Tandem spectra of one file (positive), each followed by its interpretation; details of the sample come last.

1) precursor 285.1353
# Large [over 10%]
84.0811 [C5H10N+], 95.0625, 110.0713 [C5H8N3+], 116.0695, 120.0816 [C8H10N+], 143.1171, 212.1210, 285.1327 [C15H17N4O2+ precursor]
# Small [up to 10%]
86.0964 [C5H12N+], 98.0621, 117.0717, 124.0890, 125.0802, 128.0751, 129.1040, 133.0618, 134.0385, 140.0864, 151.0871 [C8H11N2O+], 156.0772 [C6H10N3O2+], 166.0594, 169.1419, 171.1119, 173.0911, 175.1022, 195.0232, 195.1238, 197.0890, 204.1343, 208.1285, 213.1191, 230.1466, 239.1551, 264.1170, 266.1414, 269.1062
Which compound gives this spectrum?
Tentatively CYCLO(-HIS-PHE), O=C1NC(Cc2cnc[nH]2)C(=O)NC1Cc1ccccc1 or a related isomer (C15H16N4O2, [M+H]+). Class: Carboxylic acids and derivatives. Retention 109 s.
Candidates for C15H16N4O2 [M+H]+, with the chance of each: CYCLO(-HIS-PHE), O=C1NC(Cc2cnc[nH]2)C(=O)NC1Cc1ccccc1 (0.56); not listed (0.44)

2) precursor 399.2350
# Large [over 10%]
84.0446 [C4H6NO+], 84.0796, 86.0937, 110.0691, 112.0360, 112.0902, 115.0836, 115.9612, 116.0702 [C5H10NO2+], 122.0586 [C5H6N4+•], 127.0877, 129.1019 [C6H13N2O+], 130.0640, 136.0758 [C8H10NO+], 139.0874 [C7H11N2O+], 155.0847 [C12H11+], 157.0969 [C7H13N2O2+], 158.0932 [C6H12N3O2+], 169.1321, 170.0467, 171.0776, 171.1154, 175.1191 [C6H15N4O2+], 176.1156, 187.1077 [C8H15N2O3+], 197.1304, 198.1322, 208.1119, 223.1175, 241.1273, 252.1024, 266.1552, 272.1767 [C16H22N3O+], 311.2061 [C15H27N4O3+ loss of C2H4N2O2], 383.1931, 399.2322 [C17H31N6O5+ precursor]
Which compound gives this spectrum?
Ion C17H31N6O5+, likely [M+H]+ of C17H30N6O5; structure open. Retention 113 s.

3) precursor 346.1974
# Large [over 10%]
84.0453 [C4H6NO+], 84.0794, 86.0964 [C5H12N+], 88.0388 [C3H6NO2+], 101.0696, 102.0553 [C4H8NO2+], 104.0535, 110.0722, 116.0698 [C5H10NO2+], 118.0873, 127.0874 [C6H11N2O+], 129.0655 [C5H9N2O2+], 129.1029 [C6H13N2O+], 130.0664, 138.0902, 144.0783, 146.0587, 155.0835, 155.1198, 156.0986, 157.0978 [C7H13N2O2+], 171.0771 [C7H11N2O3+], 173.1284 [C8H17N2O2+], 183.1123 [C9H15N2O2+], 188.0720, 201.1226 [C9H17N2O3+], 202.1255, 205.0962, 217.1588, 231.0874 [C10H15O6+], 244.1618
# Small [up to 10%]
85.0385, 130.0844, 171.1518, 184.1172, 229.1191 [C10H17N2O4+]
Identity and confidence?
Ion C15H28N3O6+, likely [M+H]+ of C15H27N3O6; structure open. Retention 119 s.
Candidates for C15H27N3O6 [M+H]+, with the chance of each: Glu-Val-Val, CC(C)C(NC(=O)C(NC(=O)C(N)CCC(=O)O)C(C)C)C(=O)O (0.13); not listed (0.87)

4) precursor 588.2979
# Large [over 10%]
187.1086 [C8H15N2O3+], 188.0707 [C11H10NO2+], 202.0821 [C7H12N3O4+], 268.1273, 285.1197, 286.1217, 303.1298, 384.1861
# Small [up to 10%]
125.0388, 155.0801, 155.1182 [C8H15N2O+], 169.1110, 188.1063 [C12H14NO+], 216.0990, 242.1228 [C8H20NO7+], 259.1005, 260.1114, 260.1642 [C16H22NO2+], 269.0931 [C15H13N2O3+], 297.1537 [C12H25O8+], 298.1098, 299.1346, 301.1147 [C11H17N4O6+], 304.1368, 304.9282, 305.1318, 334.1108 [C9H16N7O7+], 356.1922, 358.1709, 363.1022 [C13H19N2O10+], 382.1328 [C10H20N7O9+], 402.2050, 474.2396, 526.2612 [C22H36N7O8+ loss of C2H6O2], 559.3004, 580.2612
What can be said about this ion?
Tentative composition C24H42N7O10+. This scan alone may not settle the call. Retention 121 s.

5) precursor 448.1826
# Large [over 10%]
84.0444 [C4H6NO+], 84.0832, 101.0726, 112.0764 [C6H10NO+], 127.0892, 130.0509, 132.0805 [C9H10N+], 143.1199, 147.0769 [C5H11N2O3+], 159.0909 [C10H11N2+], 160.0952, 170.0604 [C11H8NO+], 171.0649, 173.1410, 181.1345 [C10H17N2O+], 185.0560 [C7H9N2O4+], 188.0915 [C8H14NO4+], 198.1123 [C10H16NO3+], 202.0858 [C12H12NO2+], 216.1229 [C10H18NO4+], 217.1226 [C14H17O2+], 221.1297 [C12H17N2O2+], 227.1406 [C14H17N3+•], 228.1512 [C16H20O+•], 229.1518, 249.1691, 269.1523, 271.1667, 285.0902 [C18H11N3O+•], 287.1614, 295.1724, 313.1859, 330.2158, 331.2239, 337.1682, 355.1884
Best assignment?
Ion C20H26N5O7+, likely [M+H]+ of C20H25N5O7; structure open. This scan alone may not settle the call. Retention 111 s.
Candidates for C20H25N5O7 [M+H]+, with the chance of each: NC(=O)CCC(NC(=O)C(CC(=O)O)NC(=O)C(N)Cc1c[nH]c2ccccc12)C(=O)O (0.16); NC(=O)CC(NC(=O)C(CCC(=O)O)NC(=O)C(N)Cc1c[nH]c2ccccc12)C(=O)O (0.08); NC(=O)CC(NC(=O)C(Cc1c[nH]c2ccccc12)NC(=O)C(N)CCC(=O)O)C(=O)O (0.03); not listed (0.73)

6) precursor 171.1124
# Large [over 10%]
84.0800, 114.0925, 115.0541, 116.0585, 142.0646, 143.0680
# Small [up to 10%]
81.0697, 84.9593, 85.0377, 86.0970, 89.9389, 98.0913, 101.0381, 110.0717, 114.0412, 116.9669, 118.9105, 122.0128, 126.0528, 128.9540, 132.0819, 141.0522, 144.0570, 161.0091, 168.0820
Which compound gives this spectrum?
Tentative composition C8H15N2O2+. Some main peaks are unassigned, so the spectrum may be mixed. Retention 123 s.

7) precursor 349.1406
# Large [over 10%]
84.0436 [C4H6NO+], 84.0804 [C5H10N+], 86.0961 [C5H12N+], 102.0540 [C4H8NO2+], 110.0720, 116.0698 [C5H10NO2+], 126.0572, 128.0736, 129.0696 [C10H9+], 129.1028 [C6H13N2O+], 139.0488, 144.0679 [C9H8N2+•], 145.0750 [C9H9N2+], 153.0681, 154.0498 [C7H8NO3+], 156.0758, 159.0791, 171.0739, 172.0629 [C10H8N2O+•], 185.0532, 188.0738, 189.0866 [C7H13N2O4+], 190.0909, 203.0995, 207.0848, 217.0843, 218.0623, 220.1010, 231.1253 [C14H17NO2+•], 234.0957 [C9H16NO6+], 236.0692 [C15H10NO2+], 252.1021 [C16H14NO2+ loss of CH7NO4], 287.1000, 291.1142, 309.0967, 339.1397
Identity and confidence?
Ion C17H21N2O6+, likely [M+H]+ of C17H20N2O6; structure open. Class: Carboxylic acids and derivatives. This scan alone may not settle the call. Retention 110 s.

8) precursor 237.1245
# Large [over 10%]
103.0542 [C8H7+], 120.0810 [C8H10N+], 121.0863, 166.0867 [C9H12NO2+ loss of C3H5NO]
# Small [up to 10%]
84.0828, 86.0959, 87.0457, 92.9486, 98.0619, 107.0519, 110.0682, 117.0607, 118.0639, 119.0708, 124.0348, 126.1308, 132.0511, 138.0570, 141.1073, 146.0223, 149.0592, 155.0777, 165.0563, 167.0847, 170.9143, 174.9868, 175.1040, 177.0177, 177.0734, 178.0680, 188.0863, 193.0480, 193.1092, 201.9267, 226.9110, 233.1338
Annotation?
Ion C12H17N2O3+, likely [M+H]+ of C12H16N2O3; structure open. Class: Carboxylic acids and derivatives. This scan alone may not settle the call. Retention 116 s.
Candidates for C12H16N2O3 [M+H]+, with the chance of each: Ala-phe, CC(N)C(=O)NC(Cc1ccccc1)C(=O)O (0.15); not listed (0.85)

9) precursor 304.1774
# Large [over 10%]
86.0944, 91.0550 [C7H7+], 98.0599 [C5H8NO+], 120.0804 [C8H10N+], 200.1083, 217.1334 [C13H17N2O+ loss of C2H5N3O], 245.1291 [C14H17N2O2+ loss of CH5N3], 246.1320, 304.1775 [C15H22N5O2+ precursor]
# Small [up to 10%]
84.0808 [C5H10N+], 86.0597, 99.0664, 104.0525, 110.0699, 121.0823, 129.1015 [C6H13N2O+], 130.0672, 132.1008, 133.0336, 143.0792, 146.0600, 172.1127 [C12H14N+], 175.0895, 184.0046, 215.9767, 218.1349, 244.1452, 259.1550, 287.1509 [C15H19N4O2+ loss of NH3]
Identity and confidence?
Likely N=C(N)NCCCC1NC(=O)C(Cc2ccccc2)NC1=O or a close isomer (C15H21N5O2, [M+H]+). Class: Carboxylic acids and derivatives. Retention 116 s.
Candidates for C15H21N5O2 [M+H]+, with the chance of each: N=C(N)NCCCC1NC(=O)C(Cc2ccccc2)NC1=O (0.74); not listed (0.26)

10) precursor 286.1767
# Large [over 10%]
84.0799 [C5H10N+], 86.0966 [C5H12N+], 110.0717 [C5H8N3+], 116.0711 [C5H10NO2+], 127.0870 [C6H11N2O+], 128.0956, 129.0993, 143.1179 [C7H15N2O+], 155.0858 [C12H11+], 175.1205, 197.1645 [C11H21N2O+ loss of C2H3NO3], 229.1574, 230.1566, 241.1481
# Small [up to 10%]
97.9992, 128.0686, 132.1028 [C6H14NO2+], 136.0714 [C3H10N3O3+], 137.0744, 139.0863 [C7H11N2O+], 154.1471, 164.0843, 167.1398, 170.0499, 176.1232, 185.0396, 193.0011, 194.0918, 204.0640, 204.0984 [C7H14N3O4+ loss of C6H10], 204.9882, 207.8442, 213.0863 [C9H13N2O4+ loss of C4H11N], 266.1585, 269.1475, 286.1760 [C13H24N3O4+ precursor]
Identity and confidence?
Ion C13H24N3O4+, likely [M+H]+ of C13H23N3O4; structure open. Retention 123 s.
Candidates for C13H23N3O4 [M+H]+, with the chance of each: Gly-Pro-Ile, CCC(C)C(NC(=O)C1CCCN1C(=O)CN)C(=O)O (0.14); Gly-Pro-Leu, CC(C)CC(NC(=O)C1CCCN1C(=O)CN)C(=O)O (0.10); not listed (0.76)

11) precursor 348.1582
# Large [over 10%]
84.0443 [C4H6NO+], 84.0813 [C5H10N+], 101.0706 [C4H9N2O+], 104.0539, 112.0781, 116.0702 [C5H10NO2+], 118.0842, 120.0804 [C8H10N+], 128.1041, 130.0677 [C6H12NS+], 130.0879, 132.1028 [C6H14NO2+], 138.0926, 144.0664 [C6H10NO3+], 146.0601 [C9H8NO+], 156.0776 [C6H10N3O2+], 156.1023 [C8H14NO2+], 157.0976 [C7H13N2O2+], 168.0849 [C9H14NS+], 171.0781 [C10H9N3+•], 173.1279 [C8H17N2O2+], 183.1128 [C9H15N2O2+], 188.0707 [C11H10NO2+], 189.0891 [C10H11N3O+•], 201.1256 [C12H15N3+•], 205.1007 [C8H17N2O2S+], 217.0798 [C12H13N2S+], 275.0989
# Small [up to 10%]
102.0589, 105.0561, 155.0428, 155.1180 [C8H15N2O+], 184.0936 [C4H14N3O5+], 184.1187, 207.0910, 229.1038
Best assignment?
Tentative composition C14H26N3O5S+. Retention 122 s.
Candidates for C14H25N3O5S [M+H]+, with the chance of each: Thr-Met-Pro, CSCCC(NC(=O)C(N)C(C)O)C(=O)N1CCCC1C(=O)O (0.14); not listed (0.86)

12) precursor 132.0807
# Large [over 10%]
103.0539 [C8H7+ loss of CH3N], 105.0714, 115.0541 [C9H7+ loss of NH3], 116.0597, 117.0571 [C8H7N+•], 130.0677, 132.0802 [C9H10N+ precursor]
# Small [up to 10%]
75.0212, 77.0354, 79.0547 [C6H7+ loss of C3H3N], 82.0652, 84.9587, 89.0371, 90.0447, 91.0499, 93.0552, 94.0616, 95.0486, 104.0511, 105.0444, 106.0223, 106.0478, 106.0719, 118.0624, 119.0650, 128.0443
Identity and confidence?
The ion is C9H10N+. This scan alone may not settle the call. Retention 117 s.

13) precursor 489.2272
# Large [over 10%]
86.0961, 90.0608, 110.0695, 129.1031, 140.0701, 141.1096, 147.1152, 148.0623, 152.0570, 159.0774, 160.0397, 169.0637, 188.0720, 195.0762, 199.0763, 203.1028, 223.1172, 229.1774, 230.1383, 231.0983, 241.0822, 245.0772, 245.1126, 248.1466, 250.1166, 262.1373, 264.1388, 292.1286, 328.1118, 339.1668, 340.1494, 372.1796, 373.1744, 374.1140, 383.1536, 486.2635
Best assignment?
Small ions: 129.1031 C6H13N2O+, 86.0961 C5H12N+. Retention 113 s.

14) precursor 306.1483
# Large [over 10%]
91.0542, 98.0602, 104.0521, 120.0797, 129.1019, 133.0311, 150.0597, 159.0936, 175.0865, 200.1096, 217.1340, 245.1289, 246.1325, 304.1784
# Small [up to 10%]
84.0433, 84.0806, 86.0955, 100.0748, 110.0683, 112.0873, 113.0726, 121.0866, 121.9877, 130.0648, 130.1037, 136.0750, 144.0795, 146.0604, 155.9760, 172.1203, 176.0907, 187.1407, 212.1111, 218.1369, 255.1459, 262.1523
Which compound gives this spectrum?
Tentative composition C12H24N3O4S+. This scan alone may not settle the call. Retention 121 s.

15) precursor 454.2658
# Large [over 10%]
84.0803 [C5H10N+], 129.1024 [C6H13N2O+], 155.0818 [C7H11N2O2+], 215.1392 [C10H19N2O3+], 216.1423, 240.1331 [C11H18N3O3+], 331.2176
# Small [up to 10%]
84.0435 [C4H6NO+], 110.0706 [C5H8N3+], 130.1051, 136.0761 [C8H10NO+], 157.0997, 171.0778, 173.0942, 177.0999, 182.1389 [C8H16N5+], 188.0935 [C9H10N5+], 195.0801 [C14H11O+], 207.0907, 213.0890, 224.1046, 228.1421, 238.1209, 239.1017, 254.1515, 257.1436, 275.1366, 296.1765 [C18H22N3O+], 301.1507 [C12H21N4O5+], 303.0844, 332.2231, 337.1880 [C16H25N4O4+], 343.2287, 380.1701, 451.2626, 452.2624
Annotation?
Ion C21H36N5O6+, likely [M+H]+ of C21H35N5O6; structure open. Class: Polypeptides. This scan alone may not settle the call. Retention 110 s.
Candidates for C21H35N5O6 [M+H]+, with the chance of each: CC(C)C(NC(=O)C1CCCN1C(=O)C(CCCCN)NC(=O)C1CCC(=O)N1)C(=O)O (in silico) (0.20); not listed (0.80)

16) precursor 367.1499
# Large [over 10%]
110.0714, 130.0649 [C9H8N+], 132.0803 [C9H10N+], 144.0811 [C10H10N+], 146.0607 [C9H8NO+], 156.0806 [C11H10N+], 168.0827, 170.0603 [C11H8NO+], 172.0616, 178.1341 [C12H18O+•], 183.0923 [C12H11N2+], 188.0710 [C11H10NO2+], 189.0734, 218.0663 [C8H12NO6+], 223.1574 [C13H21NO2+•], 229.0968 [C13H13N2O2+], 251.1504, 258.1147, 276.1261, 332.1126 [C17H18NO6+ loss of H2O + NH3]
# Small [up to 10%]
85.0286 [C4H5O2+], 86.0973 [C5H12N+], 111.0744, 116.0701 [C5H10NO2+], 118.0662, 131.0700, 154.0504 [C7H8NO3+], 159.0890, 179.1369, 202.0779, 206.1288, 210.0903 [C14H12NO+], 220.0816 [C8H14NO6+], 230.0967, 303.1335 [C16H19N2O4+ loss of CH2O2 + H2O], 349.1382 [C17H21N2O6+ loss of H2O]
What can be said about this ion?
Likely 1-beta-D-Glucopyranosyl-L-tryptophan, NC(Cc1cn(C2OC(CO)C(O)C(O)C2O)c2ccccc12)C(=O)O or a close isomer (C17H22N2O7, [M+H]+). Retention 112 s.
Candidates for C17H22N2O7 [M+H]+, with the chance of each: 1-beta-D-Glucopyranosyl-L-tryptophan, NC(Cc1cn(C2OC(CO)C(O)C(O)C2O)c2ccccc12)C(=O)O (0.16); Tryptophan 2-C-mannoside, NC(Cc1c(C2OC(CO)C(O)C(O)C2O)[nH]c2ccccc12)C(=O)O (0.05); not listed (0.79)

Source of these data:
Organism or sample type: Bacteroides fragilis
MS platform: maXis
Strain: Bacteroides fragilis 3_1_12
Time: 72 h anaerobic incubation
Material: bacterial culture
Extract: methanol
Method: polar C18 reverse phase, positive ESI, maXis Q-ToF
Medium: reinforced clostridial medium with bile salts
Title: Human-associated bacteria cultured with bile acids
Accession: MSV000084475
